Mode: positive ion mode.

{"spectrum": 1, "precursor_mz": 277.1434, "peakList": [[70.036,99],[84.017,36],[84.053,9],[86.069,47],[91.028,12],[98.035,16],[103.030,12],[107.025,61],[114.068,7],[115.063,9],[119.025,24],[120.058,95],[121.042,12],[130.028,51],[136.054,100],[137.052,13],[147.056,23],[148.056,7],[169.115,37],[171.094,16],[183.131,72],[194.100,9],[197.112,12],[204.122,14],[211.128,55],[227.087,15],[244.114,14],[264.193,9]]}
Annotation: Small ions: 98.035 C3H4N3O+. No confident formula. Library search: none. Eluted at 2.6 min.

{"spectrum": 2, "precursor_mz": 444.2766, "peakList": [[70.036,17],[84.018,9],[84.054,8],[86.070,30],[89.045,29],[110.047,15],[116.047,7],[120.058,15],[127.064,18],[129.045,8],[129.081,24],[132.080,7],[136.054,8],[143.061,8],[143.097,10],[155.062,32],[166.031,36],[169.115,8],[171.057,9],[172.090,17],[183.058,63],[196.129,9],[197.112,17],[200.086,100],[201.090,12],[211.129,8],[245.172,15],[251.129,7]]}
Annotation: Small ions: 132.080 C9H10N+, 129.045 C8H5N2+. No confident formula. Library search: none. Eluted at 2.7 min.

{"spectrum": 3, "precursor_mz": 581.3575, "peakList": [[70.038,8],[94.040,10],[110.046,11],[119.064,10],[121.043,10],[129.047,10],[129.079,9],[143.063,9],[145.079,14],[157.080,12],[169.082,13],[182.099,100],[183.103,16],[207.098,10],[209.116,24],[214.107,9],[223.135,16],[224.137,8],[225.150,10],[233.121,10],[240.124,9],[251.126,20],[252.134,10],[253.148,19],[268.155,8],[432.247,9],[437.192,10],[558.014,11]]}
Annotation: Small ions: 94.040 C4H4N3+. No confident formula. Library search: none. Eluted at 4.5 min.

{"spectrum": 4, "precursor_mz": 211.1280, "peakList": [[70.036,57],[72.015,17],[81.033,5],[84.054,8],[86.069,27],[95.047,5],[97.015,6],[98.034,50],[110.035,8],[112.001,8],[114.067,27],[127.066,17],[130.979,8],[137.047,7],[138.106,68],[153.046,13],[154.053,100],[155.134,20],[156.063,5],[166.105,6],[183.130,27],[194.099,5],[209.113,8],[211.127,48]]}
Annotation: Small ions: 110.035 C4H4N3O+. No confident formula. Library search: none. Eluted at 3.3 min.

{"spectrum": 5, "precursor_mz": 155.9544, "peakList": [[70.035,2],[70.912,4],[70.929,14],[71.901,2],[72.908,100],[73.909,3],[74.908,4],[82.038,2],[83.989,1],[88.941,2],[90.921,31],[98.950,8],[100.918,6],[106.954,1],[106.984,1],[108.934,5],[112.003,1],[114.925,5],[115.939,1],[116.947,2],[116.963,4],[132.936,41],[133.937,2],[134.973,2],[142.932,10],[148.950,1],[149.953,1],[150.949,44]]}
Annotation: Likely inorganic or metal-containing ion. Eluted at 9.5 min.

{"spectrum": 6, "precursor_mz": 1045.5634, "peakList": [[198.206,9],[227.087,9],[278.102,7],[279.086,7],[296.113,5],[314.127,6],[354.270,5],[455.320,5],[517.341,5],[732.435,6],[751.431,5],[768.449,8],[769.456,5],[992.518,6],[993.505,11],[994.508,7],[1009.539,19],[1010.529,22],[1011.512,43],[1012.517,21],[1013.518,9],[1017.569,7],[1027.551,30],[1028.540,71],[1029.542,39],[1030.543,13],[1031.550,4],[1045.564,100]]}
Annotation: Losses from the precursor: H2O to 1027.551, CO to 1017.569, 2 H2O to 1009.539. No confident formula. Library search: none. Eluted at 4.2 min.

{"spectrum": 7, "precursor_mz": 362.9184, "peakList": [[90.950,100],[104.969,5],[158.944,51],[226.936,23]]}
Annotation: Likely inorganic or metal-containing ion. Eluted at 9.3 min.

{"spectrum": 8, "precursor_mz": 1058.6780, "peakList": [[599.432,2],[707.438,2,"C39H63O11+"],[1058.678,100,"C53H93N7NaO13+ precursor"]]}
Annotation: Best ion formula, uncertain: C53H93N7NaO13+. This scan alone may not settle the call. Eluted at 6.4 min.
Ranked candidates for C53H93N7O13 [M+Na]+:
0.11 Surfactin C, CC(C)CCCCCCCCCC1CC(O)=NC(CCC(=O)O)C(O)=NC(CC(C)C)C(O)=NC(CC(C)C)C(O)=NC(C(C)C)C(O)=NC(CC(=O)O)C(O)=NC(CC(C)C)C(O)=NC(CC(C)C)C(=O)O1
0.89 other

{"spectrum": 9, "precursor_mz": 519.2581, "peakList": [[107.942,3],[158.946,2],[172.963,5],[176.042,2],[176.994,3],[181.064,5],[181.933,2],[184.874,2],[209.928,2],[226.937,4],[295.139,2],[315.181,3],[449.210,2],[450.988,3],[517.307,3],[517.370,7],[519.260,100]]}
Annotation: Best ion formula, uncertain: C27H34F3N4O3+. This scan alone may not settle the call. Eluted at 9.0 min.

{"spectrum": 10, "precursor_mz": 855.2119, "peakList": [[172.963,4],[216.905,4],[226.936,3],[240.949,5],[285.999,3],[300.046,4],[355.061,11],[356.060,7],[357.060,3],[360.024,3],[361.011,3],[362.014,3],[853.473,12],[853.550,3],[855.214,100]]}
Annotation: Best ion formula, uncertain: C42H40NaO18+. Eluted at 7.6 min.

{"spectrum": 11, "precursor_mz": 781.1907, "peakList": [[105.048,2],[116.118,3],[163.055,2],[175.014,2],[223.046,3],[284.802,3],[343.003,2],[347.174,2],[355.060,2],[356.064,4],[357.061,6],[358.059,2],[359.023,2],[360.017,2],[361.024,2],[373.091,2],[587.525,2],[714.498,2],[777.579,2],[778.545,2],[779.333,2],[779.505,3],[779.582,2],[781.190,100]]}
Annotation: Small ions: 163.055 C13H7+, 116.118 C5H14N3+. No confident formula. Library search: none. Eluted at 7.2 min.

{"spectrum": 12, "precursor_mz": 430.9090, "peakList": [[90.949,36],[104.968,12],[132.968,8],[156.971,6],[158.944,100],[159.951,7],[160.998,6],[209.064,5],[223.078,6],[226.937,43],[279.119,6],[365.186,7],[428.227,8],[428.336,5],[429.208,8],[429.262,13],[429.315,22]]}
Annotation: Likely inorganic or metal-containing ion. Eluted at 8.8 min.

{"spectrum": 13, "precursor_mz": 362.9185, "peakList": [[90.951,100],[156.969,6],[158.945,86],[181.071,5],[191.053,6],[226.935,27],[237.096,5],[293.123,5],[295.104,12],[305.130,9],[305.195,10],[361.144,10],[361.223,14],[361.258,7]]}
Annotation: Likely inorganic or metal-containing ion. This scan alone may not settle the call. Eluted at 8.8 min.

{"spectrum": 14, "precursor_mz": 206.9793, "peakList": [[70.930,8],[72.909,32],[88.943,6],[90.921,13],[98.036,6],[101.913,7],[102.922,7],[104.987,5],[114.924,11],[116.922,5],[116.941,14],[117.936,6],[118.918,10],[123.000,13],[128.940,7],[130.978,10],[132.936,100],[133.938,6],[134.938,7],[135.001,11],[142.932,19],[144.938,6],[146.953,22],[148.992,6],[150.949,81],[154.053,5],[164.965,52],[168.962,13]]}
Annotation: Likely inorganic or metal-containing ion. Eluted at 9.7 min.

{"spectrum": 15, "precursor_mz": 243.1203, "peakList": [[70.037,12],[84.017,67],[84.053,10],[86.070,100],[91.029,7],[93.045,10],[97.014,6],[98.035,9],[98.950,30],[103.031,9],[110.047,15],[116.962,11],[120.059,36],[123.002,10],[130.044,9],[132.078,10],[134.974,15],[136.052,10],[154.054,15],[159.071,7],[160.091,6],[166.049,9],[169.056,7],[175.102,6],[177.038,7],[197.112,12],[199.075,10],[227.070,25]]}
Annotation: Small ions: 98.035 C3H4N3O+, 93.045 C5H5N2+, 91.029 C5H3N2+. No confident formula. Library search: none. Eluted at 2.5 min.

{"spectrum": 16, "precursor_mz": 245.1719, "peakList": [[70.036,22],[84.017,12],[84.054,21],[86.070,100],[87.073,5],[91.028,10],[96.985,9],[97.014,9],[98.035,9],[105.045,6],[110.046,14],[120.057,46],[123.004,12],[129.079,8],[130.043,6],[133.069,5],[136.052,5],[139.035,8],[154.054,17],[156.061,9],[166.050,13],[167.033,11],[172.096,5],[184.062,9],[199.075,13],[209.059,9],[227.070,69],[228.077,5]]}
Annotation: Small ions: 98.035 C3H4N3O+. No confident formula. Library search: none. Eluted at 2.5 min.

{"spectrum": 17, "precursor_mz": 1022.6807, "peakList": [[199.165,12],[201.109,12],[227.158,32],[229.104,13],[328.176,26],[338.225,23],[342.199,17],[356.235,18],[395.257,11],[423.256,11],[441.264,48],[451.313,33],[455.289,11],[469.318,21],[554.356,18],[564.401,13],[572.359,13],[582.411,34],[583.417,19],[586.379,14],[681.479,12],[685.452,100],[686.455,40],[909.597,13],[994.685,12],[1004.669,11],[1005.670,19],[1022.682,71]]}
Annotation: Losses from the precursor: H2O to 1004.669, CO to 994.685. No confident formula. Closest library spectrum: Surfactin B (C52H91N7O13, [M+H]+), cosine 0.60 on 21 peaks; too weak to name it. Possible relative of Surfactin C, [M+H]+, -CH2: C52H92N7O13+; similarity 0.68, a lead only. Eluted at 6.2 min.

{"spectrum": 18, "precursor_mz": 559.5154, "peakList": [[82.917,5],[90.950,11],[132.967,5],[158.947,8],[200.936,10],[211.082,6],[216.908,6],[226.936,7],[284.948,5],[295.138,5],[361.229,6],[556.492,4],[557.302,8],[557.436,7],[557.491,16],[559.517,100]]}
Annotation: Likely inorganic or metal-containing ion. This scan alone may not settle the call. Eluted at 8.2 min.

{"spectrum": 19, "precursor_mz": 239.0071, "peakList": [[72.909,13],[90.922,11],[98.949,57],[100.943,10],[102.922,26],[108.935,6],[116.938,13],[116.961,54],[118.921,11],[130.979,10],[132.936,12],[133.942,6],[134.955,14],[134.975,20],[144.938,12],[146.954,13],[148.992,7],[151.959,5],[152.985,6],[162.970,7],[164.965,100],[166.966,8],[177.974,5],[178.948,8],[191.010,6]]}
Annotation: Likely inorganic or metal-containing ion. Eluted at 9.9 min.

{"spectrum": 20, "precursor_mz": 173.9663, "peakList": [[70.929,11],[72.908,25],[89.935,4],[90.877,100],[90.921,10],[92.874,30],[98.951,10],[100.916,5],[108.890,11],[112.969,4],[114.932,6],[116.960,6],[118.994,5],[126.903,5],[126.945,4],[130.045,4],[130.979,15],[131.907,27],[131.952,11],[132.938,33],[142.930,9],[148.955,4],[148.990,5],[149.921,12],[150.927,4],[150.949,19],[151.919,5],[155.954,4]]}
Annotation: Likely inorganic or metal-containing ion. Eluted at 9.5 min.

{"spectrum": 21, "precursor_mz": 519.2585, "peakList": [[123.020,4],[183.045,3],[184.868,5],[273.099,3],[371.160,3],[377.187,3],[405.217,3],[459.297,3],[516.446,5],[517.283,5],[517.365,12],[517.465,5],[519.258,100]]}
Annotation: Best ion formula, uncertain: C27H34F3N4O3+. This scan alone may not settle the call. Eluted at 7.4 min.

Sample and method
Organism listed for the study: Skin microbe isolates
Acquired on: impact HD
This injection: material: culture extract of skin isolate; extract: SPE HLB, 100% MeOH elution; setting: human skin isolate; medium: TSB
Study: Human Skin Microbiome Isolates
MassIVE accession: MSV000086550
